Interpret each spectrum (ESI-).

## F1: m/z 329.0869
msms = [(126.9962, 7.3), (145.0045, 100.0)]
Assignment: Ranked ion formulas (unconfirmed): C8H18N4O8P- (86% of fragment height). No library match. Retention 710 s. CE 35.

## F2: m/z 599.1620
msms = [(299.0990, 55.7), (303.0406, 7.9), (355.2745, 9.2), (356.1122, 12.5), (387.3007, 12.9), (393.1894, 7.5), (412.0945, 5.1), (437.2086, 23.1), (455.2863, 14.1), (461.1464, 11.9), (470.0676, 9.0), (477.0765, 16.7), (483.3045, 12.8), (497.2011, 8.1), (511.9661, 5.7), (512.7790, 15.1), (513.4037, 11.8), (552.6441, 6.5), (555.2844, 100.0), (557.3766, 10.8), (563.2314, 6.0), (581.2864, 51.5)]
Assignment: Main product ions: 461.1464 C23H25O10-, 299.0990 C10H19O10-. Ion formula probably C26H31O16-. Much of the strong signal is not assigned to this ion. Retention 2164 s. CE 35.

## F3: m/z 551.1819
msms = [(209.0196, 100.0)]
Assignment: Ranked ion formulas (unconfirmed): C32H27N2O7- (75% of fragment height). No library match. Retention 912 s. CE 35.

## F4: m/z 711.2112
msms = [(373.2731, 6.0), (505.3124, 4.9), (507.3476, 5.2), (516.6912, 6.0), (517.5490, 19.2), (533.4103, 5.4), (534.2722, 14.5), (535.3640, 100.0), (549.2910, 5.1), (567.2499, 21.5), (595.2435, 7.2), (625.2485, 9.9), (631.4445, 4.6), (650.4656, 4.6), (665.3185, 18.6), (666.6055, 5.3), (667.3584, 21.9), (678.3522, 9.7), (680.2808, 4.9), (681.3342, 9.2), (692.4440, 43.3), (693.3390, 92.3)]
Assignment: Ion formula probably C32H39O18-. This scan alone may not settle the call. Much of the strong signal is not assigned to this ion. Retention 2669 s. CE 35.

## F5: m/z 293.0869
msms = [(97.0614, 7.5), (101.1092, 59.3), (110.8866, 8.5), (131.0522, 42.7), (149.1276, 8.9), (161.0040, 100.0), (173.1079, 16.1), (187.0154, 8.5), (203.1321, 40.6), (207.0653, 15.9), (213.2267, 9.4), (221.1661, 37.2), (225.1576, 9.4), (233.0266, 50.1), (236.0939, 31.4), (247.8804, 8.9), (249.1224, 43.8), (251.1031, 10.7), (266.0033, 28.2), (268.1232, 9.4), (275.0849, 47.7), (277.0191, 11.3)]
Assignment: No formula scored well. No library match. Retention 531 s. CE 35.

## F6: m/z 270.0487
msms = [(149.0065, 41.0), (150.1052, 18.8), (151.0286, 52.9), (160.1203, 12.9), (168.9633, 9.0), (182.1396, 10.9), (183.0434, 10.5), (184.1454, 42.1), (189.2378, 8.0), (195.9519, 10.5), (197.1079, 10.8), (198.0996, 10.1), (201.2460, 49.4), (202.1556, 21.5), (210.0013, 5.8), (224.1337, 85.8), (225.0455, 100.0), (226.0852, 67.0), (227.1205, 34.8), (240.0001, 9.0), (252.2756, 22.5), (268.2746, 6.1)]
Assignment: Ion formula probably C15H9O5-. What was isolated is the M+1 isotope of that ion. Retention 463 s. CE 35.

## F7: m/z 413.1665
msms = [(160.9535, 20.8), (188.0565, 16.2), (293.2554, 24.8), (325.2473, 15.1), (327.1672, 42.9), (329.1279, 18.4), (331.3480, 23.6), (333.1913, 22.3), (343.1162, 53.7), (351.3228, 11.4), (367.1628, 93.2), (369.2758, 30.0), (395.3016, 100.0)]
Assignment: Neutral losses: C3H2O3 to 327.1672. Ion formula probably C16H29O12-. Much of the strong signal is not assigned to this ion. Retention 2128 s. CE 35.

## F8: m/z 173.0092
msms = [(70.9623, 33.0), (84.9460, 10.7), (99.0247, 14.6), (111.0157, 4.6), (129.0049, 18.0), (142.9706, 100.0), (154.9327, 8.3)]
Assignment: Ion formula probably C6H5O6-. Much of the strong signal is not assigned to this ion. Retention 1262 s. CE 35.

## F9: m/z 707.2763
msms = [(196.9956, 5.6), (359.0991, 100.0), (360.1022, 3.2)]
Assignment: Ion formula probably C31H47O18-. Retention 2006 s. CE 35.

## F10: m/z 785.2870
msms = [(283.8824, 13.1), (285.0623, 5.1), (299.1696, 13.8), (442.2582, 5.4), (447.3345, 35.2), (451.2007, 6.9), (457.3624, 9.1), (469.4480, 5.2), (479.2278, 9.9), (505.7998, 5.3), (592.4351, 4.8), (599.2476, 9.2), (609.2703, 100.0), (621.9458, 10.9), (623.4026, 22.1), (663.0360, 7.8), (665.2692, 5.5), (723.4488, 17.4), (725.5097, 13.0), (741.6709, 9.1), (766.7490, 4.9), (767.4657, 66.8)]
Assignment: Ion formula probably C36H49O19-. Retention 2549 s. CE 35.

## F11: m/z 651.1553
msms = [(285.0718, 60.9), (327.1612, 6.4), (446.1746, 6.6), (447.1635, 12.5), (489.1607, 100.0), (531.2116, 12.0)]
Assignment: Ion formula probably C29H31O17-. This scan alone may not settle the call. Retention 2304 s. CE 35.

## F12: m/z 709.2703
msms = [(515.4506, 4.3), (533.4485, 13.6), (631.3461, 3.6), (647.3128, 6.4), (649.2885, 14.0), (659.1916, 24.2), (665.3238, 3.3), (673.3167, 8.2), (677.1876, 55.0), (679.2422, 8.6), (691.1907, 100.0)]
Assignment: Ion formula probably C34H45O16-. Much of the strong signal is not assigned to this ion. Retention 2687 s. CE 35.

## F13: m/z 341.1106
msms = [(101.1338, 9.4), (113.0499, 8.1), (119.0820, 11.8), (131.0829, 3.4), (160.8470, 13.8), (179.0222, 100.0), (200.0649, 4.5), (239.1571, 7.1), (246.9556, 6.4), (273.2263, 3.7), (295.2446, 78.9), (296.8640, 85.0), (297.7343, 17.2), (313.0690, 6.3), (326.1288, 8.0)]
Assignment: No formula scored well. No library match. Retention 505 s. CE 35.

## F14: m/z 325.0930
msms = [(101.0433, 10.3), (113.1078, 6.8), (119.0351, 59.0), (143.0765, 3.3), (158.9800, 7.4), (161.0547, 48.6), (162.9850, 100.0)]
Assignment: No formula scored well. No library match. Retention 2574 s. CE 35.

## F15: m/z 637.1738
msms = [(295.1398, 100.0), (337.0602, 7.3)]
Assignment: Ranked ion formulas (unconfirmed): C33H33O11S- (71% of fragment height). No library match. Retention 858 s. CE 35.

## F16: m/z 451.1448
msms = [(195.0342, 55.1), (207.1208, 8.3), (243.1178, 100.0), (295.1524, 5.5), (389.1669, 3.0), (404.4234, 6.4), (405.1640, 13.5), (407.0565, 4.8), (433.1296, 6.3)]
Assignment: Ranked ion formulas (unconfirmed): C23H23N4O4S- (68% of fragment height). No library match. Retention 1476 s. CE 35.

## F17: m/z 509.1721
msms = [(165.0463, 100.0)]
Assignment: Ranked ion formulas (unconfirmed): C30H25N2O6- (62% of fragment height). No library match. Retention 771 s. CE 35.

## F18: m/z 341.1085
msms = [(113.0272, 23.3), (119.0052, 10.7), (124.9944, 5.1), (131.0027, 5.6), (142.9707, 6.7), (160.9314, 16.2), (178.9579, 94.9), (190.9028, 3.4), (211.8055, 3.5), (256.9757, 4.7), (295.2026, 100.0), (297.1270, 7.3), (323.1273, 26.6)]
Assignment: Ion formula probably C12H21O11-. Much of the strong signal is not assigned to this ion. Retention 1370 s. CE 35.

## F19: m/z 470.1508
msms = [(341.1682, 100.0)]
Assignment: Ranked ion formulas (unconfirmed): C21H28NO9S- (77% of fragment height). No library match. Retention 1126 s. CE 35.

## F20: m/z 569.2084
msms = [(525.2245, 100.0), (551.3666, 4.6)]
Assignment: Ranked ion formulas (unconfirmed): C27H39O9P2- (61% of fragment height). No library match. Retention 2444 s. CE 35.

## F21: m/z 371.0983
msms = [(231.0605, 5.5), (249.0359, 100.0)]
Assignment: Ranked ion formulas (unconfirmed): C20H20ClN2OS- (91% of fragment height). If right, neutral C20H21ClN2OS, [M-H]-. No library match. Retention 2526 s. CE 35.

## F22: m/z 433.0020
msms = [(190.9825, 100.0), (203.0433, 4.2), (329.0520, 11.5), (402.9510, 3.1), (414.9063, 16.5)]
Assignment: Reads as inorganic or metal-containing ion. Retention 1267 s. CE 35.

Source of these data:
Listed for the study as a whole: Petroselinum crispum, blank sample
Mass spectrometer: LTQ-FT (Thermo Fisher Scientific)
Sample metadata: tissue: shoot; treatment: greenhouse grown; organism: Petroselinum crispum; cultivar: Paramount
Title: LC-MS analysis of parsley
